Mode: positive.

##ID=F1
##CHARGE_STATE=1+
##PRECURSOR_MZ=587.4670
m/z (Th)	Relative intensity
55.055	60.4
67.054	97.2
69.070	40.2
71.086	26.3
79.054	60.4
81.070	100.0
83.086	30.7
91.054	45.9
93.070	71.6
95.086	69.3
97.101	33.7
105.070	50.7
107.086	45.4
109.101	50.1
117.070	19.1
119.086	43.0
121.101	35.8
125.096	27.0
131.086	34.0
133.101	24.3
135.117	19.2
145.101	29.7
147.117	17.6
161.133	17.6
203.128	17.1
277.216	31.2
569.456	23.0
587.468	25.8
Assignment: Ion formula probably C37H63O5+. Observed at 3.2 min.
Assigned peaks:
  587.468 C37H63O5+ (precursor)
  569.456 C37H61O4+ loss of H2O
  277.216 C18H29O2+
  203.128 C10H19O4+
  161.133 C12H17+
  147.117 C11H15+
  145.101 C11H13+
  135.117 C10H15+
  133.101 C10H13+
  131.086 C10H11+
  125.096 C8H13O+
  121.101 C9H13+
  119.086 C9H11+
  117.070 C9H9+
  109.101 C8H13+
  107.086 C8H11+
  105.070 C8H9+
  97.101 C7H13+
  95.086 C7H11+
  93.070 C7H9+
  91.054 C7H7+
  83.086 C6H11+
  81.070 C6H9+
  79.054 C6H7+
  71.086 C5H11+
  69.070 C5H9+
  67.054 C5H7+
  55.055 C4H7+

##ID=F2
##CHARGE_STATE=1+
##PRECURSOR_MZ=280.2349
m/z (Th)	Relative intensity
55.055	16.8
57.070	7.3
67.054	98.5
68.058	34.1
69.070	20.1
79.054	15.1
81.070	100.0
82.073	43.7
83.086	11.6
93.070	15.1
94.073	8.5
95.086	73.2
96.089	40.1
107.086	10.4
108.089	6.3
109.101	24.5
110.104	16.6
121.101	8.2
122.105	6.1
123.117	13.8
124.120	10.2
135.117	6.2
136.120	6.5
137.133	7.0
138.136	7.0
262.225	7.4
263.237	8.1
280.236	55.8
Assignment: Ion formula C18H31O2+; adduct and structure open. Class: Fatty Acyls. The selected precursor is its M+1 isotope peak. Estimated probability 0.98. Observed at 3.2 min.

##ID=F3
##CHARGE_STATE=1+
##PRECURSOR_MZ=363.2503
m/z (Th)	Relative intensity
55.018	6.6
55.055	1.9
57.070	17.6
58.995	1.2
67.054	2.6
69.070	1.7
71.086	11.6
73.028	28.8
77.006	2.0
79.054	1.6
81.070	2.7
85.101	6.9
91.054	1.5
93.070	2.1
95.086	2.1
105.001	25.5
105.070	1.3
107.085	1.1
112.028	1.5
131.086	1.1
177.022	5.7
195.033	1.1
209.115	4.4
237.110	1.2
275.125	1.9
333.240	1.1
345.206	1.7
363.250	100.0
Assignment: Ion formula probably C20H36NaO4+. Another ion of the same compound would help confirm this. Estimated probability 0.88. Observed at 3.2 min.
Assigned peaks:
  363.250 C20H36NaO4+ (precursor)
  237.110 C11H18NaO4+
  209.115 C10H18NaO3+
  105.070 C8H9+
  95.086 C7H11+
  93.070 C7H9+
  91.054 C7H7+
  85.101 C6H13+
  81.070 C6H9+
  79.054 C6H7+
  73.028 C3H5O2+
  71.086 C5H11+
  69.070 C5H9+
  67.054 C5H7+
  57.070 C4H9+
  55.055 C4H7+
  55.018 C3H3O+

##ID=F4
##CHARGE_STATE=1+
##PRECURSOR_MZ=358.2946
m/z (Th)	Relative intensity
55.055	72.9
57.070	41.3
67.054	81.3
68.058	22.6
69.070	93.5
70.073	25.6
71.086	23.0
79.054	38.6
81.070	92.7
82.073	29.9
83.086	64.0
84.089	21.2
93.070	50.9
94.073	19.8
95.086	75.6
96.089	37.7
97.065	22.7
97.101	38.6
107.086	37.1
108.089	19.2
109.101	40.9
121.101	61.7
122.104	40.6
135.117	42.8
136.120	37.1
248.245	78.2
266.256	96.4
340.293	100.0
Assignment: Ion formula probably C20H40NO4+. Another ion of the same compound would help confirm this. Estimated probability 0.68. Observed at 3.2 min.
Assigned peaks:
  135.117 C10H15+
  121.101 C9H13+
  109.101 C8H13+
  107.086 C8H11+
  97.101 C7H13+
  97.065 C6H9O+
  95.086 C7H11+
  93.070 C7H9+
  83.086 C6H11+
  81.070 C6H9+
  79.054 C6H7+
  71.086 C5H11+
  69.070 C5H9+
  67.054 C5H7+
  57.070 C4H9+
  55.055 C4H7+

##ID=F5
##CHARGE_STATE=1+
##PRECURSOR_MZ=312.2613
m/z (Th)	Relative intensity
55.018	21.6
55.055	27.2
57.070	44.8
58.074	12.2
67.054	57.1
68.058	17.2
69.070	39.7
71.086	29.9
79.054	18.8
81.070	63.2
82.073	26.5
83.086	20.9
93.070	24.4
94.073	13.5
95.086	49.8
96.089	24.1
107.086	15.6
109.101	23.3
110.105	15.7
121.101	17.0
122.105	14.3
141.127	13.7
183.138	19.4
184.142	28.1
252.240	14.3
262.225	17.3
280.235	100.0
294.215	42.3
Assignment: Ion formula C19H35O3+; adduct and structure open. The selected precursor is its M+1 isotope peak. Estimated probability 0.97. Observed at 3.2 min.

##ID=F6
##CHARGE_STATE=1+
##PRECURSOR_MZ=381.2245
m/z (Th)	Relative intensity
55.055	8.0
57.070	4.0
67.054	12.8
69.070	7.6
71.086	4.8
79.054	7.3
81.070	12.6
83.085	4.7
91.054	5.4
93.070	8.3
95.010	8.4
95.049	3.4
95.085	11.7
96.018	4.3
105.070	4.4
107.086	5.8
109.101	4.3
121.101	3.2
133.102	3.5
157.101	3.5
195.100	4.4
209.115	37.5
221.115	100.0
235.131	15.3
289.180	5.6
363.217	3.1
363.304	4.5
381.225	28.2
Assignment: Ion C19H34NaO6+, likely [M+Na]+ of C19H34O6; structure open. Estimated probability 0.79. Observed at 3.2 min.
Assigned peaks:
  381.225 C19H34NaO6+ (precursor)
  289.180 C18H25O3+ loss of CH9NaO3
  235.131 C12H20NaO3+
  221.115 C11H18NaO3+
  209.115 C10H18NaO3+
  195.100 C9H16NaO3+
  109.101 C8H13+
  107.086 C8H11+
  105.070 C8H9+
  95.085 C7H11+
  95.010 C3H4NaO2+
  93.070 C7H9+
  91.054 C7H7+
  83.085 C6H11+
  81.070 C6H9+
  79.054 C6H7+
  71.086 C5H11+
  69.070 C5H9+
  67.054 C5H7+
  57.070 C4H9+
  55.055 C4H7+

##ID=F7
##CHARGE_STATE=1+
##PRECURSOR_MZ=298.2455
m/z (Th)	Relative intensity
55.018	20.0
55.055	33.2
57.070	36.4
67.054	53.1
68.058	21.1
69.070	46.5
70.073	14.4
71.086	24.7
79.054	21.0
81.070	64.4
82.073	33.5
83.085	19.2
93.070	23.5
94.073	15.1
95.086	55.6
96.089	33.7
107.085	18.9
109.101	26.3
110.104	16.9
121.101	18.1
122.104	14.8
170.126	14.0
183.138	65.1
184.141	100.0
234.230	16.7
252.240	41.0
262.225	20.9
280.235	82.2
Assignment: Ion formula C18H33O3+; adduct and structure open. The selected precursor is its M+1 isotope peak. Estimated probability 0.98. Observed at 3.2 min.

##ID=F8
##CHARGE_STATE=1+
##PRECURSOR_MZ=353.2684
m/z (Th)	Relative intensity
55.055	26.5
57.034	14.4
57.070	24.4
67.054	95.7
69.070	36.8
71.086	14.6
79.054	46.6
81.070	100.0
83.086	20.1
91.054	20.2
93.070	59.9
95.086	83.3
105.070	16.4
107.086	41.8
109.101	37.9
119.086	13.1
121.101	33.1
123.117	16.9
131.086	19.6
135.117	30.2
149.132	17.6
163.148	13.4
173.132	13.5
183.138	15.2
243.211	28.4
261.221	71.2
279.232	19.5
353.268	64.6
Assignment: Tentatively the lipid MG 18:3 (C21H36O4, [M+H]+). Estimated probability 0.57. Observed at 3.3 min.
Assigned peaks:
  353.268 C21H37O4+ (precursor)
  279.232 C18H31O2+ loss of C3H6O2
  261.221 C18H29O+ loss of C3H8O3
  243.211 C18H27+
  183.138 C11H19O2+
  173.132 C13H17+
  163.148 C12H19+
  149.132 C11H17+
  135.117 C10H15+
  131.086 C10H11+
  123.117 C9H15+
  121.101 C9H13+
  119.086 C9H11+
  109.101 C8H13+
  107.086 C8H11+
  105.070 C8H9+
  95.086 C7H11+
  93.070 C7H9+
  91.054 C7H7+
  83.086 C6H11+
  81.070 C6H9+
  79.054 C6H7+
  71.086 C5H11+
  69.070 C5H9+
  67.054 C5H7+
  57.070 C4H9+
  57.034 C3H5O+
  55.055 C4H7+

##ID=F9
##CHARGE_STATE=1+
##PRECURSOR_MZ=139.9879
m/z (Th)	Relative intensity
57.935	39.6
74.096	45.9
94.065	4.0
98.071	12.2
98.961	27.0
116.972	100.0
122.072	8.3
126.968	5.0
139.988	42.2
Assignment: Reads as inorganic or metal-containing ion. This scan alone may not settle the call. Estimated probability 0.78. Observed at 3.3 min.

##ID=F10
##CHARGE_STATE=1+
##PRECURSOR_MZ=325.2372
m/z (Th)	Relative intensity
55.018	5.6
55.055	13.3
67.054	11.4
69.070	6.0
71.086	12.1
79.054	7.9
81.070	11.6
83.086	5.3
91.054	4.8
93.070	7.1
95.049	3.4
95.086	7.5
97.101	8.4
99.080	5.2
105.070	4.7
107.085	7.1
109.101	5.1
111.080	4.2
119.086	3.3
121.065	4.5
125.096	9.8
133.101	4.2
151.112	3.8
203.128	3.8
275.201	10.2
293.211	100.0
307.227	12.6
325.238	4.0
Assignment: Tentatively the lipid FA 18:3;O2 methyl ester (C19H32O4, [M+H]+). Estimated probability 0.63. Observed at 3.3 min.
Assigned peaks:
  325.238 C19H33O4+ (precursor)
  307.227 C19H31O3+ loss of H2O
  293.211 C18H29O3+ loss of CH4O
  275.201 C18H27O2+ loss of CH6O2
  133.101 C10H13+
  125.096 C8H13O+
  121.065 C8H9O+
  111.080 C7H11O+
  109.101 C8H13+
  107.085 C8H11+
  105.070 C8H9+
  99.080 C6H11O+
  97.101 C7H13+
  95.086 C7H11+
  93.070 C7H9+
  91.054 C7H7+
  83.086 C6H11+
  81.070 C6H9+
  79.054 C6H7+
  71.086 C5H11+
  69.070 C5H9+
  67.054 C5H7+
  55.055 C4H7+
  55.018 C3H3O+

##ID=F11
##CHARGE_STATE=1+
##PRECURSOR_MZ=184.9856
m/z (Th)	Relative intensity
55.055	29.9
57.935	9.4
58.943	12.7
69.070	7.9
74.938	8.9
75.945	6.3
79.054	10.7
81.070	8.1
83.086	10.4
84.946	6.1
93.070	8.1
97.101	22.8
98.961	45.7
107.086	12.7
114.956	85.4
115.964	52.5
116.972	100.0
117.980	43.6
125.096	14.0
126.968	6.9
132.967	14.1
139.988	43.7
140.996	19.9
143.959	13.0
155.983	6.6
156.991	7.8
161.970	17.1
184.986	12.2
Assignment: Reads as inorganic or metal-containing ion. Estimated probability 0.80. Observed at 3.3 min.

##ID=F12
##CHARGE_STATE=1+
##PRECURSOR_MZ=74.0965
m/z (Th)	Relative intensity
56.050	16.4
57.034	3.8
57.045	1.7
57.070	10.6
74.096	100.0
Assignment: Ion formula C4H12N+; adduct and structure open. Observed at 3.3 min.

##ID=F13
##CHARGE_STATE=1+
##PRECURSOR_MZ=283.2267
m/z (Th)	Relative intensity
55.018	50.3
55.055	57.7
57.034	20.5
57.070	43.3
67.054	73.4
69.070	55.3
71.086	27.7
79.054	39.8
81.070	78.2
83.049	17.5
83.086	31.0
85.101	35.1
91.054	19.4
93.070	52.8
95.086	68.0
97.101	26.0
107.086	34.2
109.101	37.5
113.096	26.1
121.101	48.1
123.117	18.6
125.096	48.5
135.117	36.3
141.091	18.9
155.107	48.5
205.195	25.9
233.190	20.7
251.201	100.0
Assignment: Tentatively the lipid FA 16:2;O methyl ester (C17H30O3, [M+H]+). Estimated probability 0.50. Observed at 3.3 min.
Assigned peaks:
  251.201 C16H27O2+ loss of CH4O
  233.190 C16H25O+ loss of CH6O2
  205.195 C15H25+ loss of C2H6O3
  155.107 C9H15O2+
  141.091 C8H13O2+
  135.117 C10H15+
  125.096 C8H13O+
  123.117 C9H15+
  121.101 C9H13+
  113.096 C7H13O+
  109.101 C8H13+
  107.086 C8H11+
  97.101 C7H13+
  95.086 C7H11+
  93.070 C7H9+
  91.054 C7H7+
  85.101 C6H13+
  83.086 C6H11+
  83.049 C5H7O+
  81.070 C6H9+
  79.054 C6H7+
  71.086 C5H11+
  69.070 C5H9+
  67.054 C5H7+
  57.070 C4H9+
  57.034 C3H5O+
  55.055 C4H7+
  55.018 C3H3O+

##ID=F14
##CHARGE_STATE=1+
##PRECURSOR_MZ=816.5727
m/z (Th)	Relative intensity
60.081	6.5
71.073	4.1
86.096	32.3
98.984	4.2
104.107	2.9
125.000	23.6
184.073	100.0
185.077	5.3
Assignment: Ion formula probably C44H83NO10P+. Class: Glycerophospholipids. Estimated probability 0.81. Observed at 3.4 min.
Assigned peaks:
  184.073 C5H15NO4P+
  125.000 C2H6O4P+
  98.984 H4O4P+
  86.096 C5H12N+
  60.081 C3H10N+

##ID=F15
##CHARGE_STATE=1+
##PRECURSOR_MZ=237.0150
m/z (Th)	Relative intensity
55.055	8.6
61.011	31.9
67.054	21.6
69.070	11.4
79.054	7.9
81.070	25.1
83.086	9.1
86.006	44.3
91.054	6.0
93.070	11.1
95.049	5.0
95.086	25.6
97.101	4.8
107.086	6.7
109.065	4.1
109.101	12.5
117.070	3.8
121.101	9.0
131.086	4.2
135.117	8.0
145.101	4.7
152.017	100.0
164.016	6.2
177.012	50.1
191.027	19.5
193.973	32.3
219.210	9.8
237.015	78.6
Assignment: [M+H]+ of C10H8N2OS2; best candidate, uncertain: 2-(4,5-dihydro-1,3-thiazol-2-yl)-1,3-benzothiazol-6-ol, Oc1ccc2nc(C3=NCCS3)sc2c1. Class: Benzothiazoles. Estimated probability 0.50. Observed at 3.4 min.
Assigned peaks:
  237.015 C10H9N2OS2+ (precursor)
  191.027 C9H7N2OS+ loss of CH2S
  177.012 C8H5N2OS+ loss of C2H4S
  164.016 C8H6NOS+ loss of C2H3NS
  152.017 C7H6NOS+ loss of C3H3NS
  95.049 C6H7O+
  91.054 C7H7+
  86.006 C3H4NS+
  79.054 C6H7+
  61.011 C2H5S+
Candidates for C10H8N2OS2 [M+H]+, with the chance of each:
  2-(4,5-dihydro-1,3-thiazol-2-yl)-1,3-benzothiazol-6-ol, Oc1ccc2nc(C3=NCCS3)sc2c1 (0.50)
  2-(4,5-dihydro-1,3-thiazol-2-yl)-1,2-benzothiazol-3-one, O=c1c2ccccc2sn1C1=NCCS1 (0.04)
  2-(4,5-dihydro-1,3-thiazol-2-yl)-1,3-benzothiazol-4-ol, Oc1cccc2sc(C3=NCCS3)nc12 (0.04)
  not listed (0.42)

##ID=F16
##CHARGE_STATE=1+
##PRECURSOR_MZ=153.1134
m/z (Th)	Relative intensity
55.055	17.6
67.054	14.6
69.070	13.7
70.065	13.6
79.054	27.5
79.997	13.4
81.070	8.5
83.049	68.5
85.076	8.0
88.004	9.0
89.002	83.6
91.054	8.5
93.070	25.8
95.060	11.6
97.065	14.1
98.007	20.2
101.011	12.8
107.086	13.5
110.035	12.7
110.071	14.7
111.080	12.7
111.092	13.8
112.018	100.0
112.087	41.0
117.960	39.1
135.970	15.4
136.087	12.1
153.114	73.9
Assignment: Ion formula probably C7H13N4+. Observed at 3.4 min.

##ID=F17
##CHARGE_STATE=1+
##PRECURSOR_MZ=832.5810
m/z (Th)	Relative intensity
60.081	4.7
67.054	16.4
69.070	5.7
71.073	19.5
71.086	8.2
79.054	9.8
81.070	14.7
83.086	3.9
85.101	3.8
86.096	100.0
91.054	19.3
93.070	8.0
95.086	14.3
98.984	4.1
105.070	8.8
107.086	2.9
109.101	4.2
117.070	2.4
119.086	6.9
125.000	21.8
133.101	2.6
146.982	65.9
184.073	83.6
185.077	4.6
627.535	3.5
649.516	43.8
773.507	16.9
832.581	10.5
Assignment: Ion formula probably C46H84NNaO8P+. Class: Glycerophospholipids. Estimated probability 0.57. Observed at 3.5 min.
Assigned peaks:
  832.581 C46H84NNaO8P+ (precursor)
  773.507 C43H75NaO8P+ loss of C3H9N
  146.982 C2H5NaO4P+
  119.086 C9H11+
  109.101 C8H13+
  105.070 C8H9+
  95.086 C7H11+
  93.070 C7H9+
  91.054 C7H7+
  86.096 C5H12N+
  81.070 C6H9+
  79.054 C6H7+
  71.086 C5H11+
  69.070 C5H9+
  67.054 C5H7+
  60.081 C3H10N+

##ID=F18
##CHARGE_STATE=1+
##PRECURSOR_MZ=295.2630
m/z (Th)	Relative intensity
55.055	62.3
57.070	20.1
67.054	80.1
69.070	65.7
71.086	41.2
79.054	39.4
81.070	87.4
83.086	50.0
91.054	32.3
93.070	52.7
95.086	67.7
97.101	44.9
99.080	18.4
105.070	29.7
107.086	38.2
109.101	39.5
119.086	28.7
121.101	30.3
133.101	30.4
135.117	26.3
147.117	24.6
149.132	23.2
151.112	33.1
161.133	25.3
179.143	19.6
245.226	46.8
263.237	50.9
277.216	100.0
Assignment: Ion formula C19H35O2+; adduct and structure open. Class: Fatty Acyls. Estimated probability 1.00. Observed at 3.5 min.
Assigned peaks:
  263.237 C18H31O+ loss of CH4O
  245.226 C18H29+ loss of CH6O2
  179.143 C12H19O+
  161.133 C12H17+
  151.112 C10H15O+
  149.132 C11H17+
  147.117 C11H15+
  135.117 C10H15+
  133.101 C10H13+
  121.101 C9H13+
  119.086 C9H11+
  109.101 C8H13+
  107.086 C8H11+
  105.070 C8H9+
  99.080 C6H11O+
  97.101 C7H13+
  95.086 C7H11+
  93.070 C7H9+
  91.054 C7H7+
  83.086 C6H11+
  81.070 C6H9+
  79.054 C6H7+
  71.086 C5H11+
  69.070 C5H9+
  67.054 C5H7+
  57.070 C4H9+
  55.055 C4H7+

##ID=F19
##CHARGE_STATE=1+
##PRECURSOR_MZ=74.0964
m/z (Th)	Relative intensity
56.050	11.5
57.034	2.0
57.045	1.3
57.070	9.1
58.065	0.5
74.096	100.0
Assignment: Ion formula C4H12N+; adduct and structure open. Observed at 3.5 min.

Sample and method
Organism: Mus musculus
Mass spectrometer: Q Exactive
Preparation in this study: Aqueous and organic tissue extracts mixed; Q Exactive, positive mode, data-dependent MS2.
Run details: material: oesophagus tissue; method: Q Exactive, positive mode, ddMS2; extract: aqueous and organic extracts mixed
Title: Mice GIMap Oesophagus Positive
Repository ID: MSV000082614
